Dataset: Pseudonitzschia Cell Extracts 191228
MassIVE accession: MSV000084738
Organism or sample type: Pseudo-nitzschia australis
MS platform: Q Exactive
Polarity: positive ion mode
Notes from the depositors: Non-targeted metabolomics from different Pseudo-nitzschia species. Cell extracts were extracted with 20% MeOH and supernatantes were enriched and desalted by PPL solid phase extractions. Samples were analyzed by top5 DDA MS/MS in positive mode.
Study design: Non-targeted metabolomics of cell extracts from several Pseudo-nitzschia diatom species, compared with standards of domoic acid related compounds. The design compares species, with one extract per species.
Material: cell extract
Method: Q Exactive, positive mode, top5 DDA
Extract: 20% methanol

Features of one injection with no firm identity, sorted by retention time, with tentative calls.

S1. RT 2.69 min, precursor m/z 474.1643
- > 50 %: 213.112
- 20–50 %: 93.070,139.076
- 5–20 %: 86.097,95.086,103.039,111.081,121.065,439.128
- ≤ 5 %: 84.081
Losses from the precursor: H2O + NH3 to 439.128. Low-mass fragments fit 139.076 C8H11O2+, 121.065 C8H9O+, 111.081 C7H11O+, 103.039 C4H7O3+, 95.086 C7H11+, 93.070 C7H9+, 86.097 C5H12N+.

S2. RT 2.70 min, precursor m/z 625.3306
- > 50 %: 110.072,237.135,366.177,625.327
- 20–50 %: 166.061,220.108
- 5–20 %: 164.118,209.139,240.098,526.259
Low-mass fragments fit 166.061 C7H8N3O2+, 164.118 C9H14N3+, 110.072 C5H8N3+.

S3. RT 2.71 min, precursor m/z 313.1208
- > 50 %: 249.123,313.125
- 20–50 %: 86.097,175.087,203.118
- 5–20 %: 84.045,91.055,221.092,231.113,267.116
Losses from the precursor: CH2O2 to 267.116. Ranked ion formulas (unconfirmed): C14H21N2O4S+ 0.75. The first would be C14H20N2O4S as [M+H]+. Assuming C14H21N2O4S+: fragment formulas: 267.116 C13H19N2O2S+, 249.123 C13H17N2O3+, 231.113 C13H15N2O2+, 221.092 C11H13N2O3+, 203.118 C12H15N2O+, 175.087 C10H11N2O+, 91.055 C7H7+, 86.097 C5H12N+, 84.045 C4H6NO+.
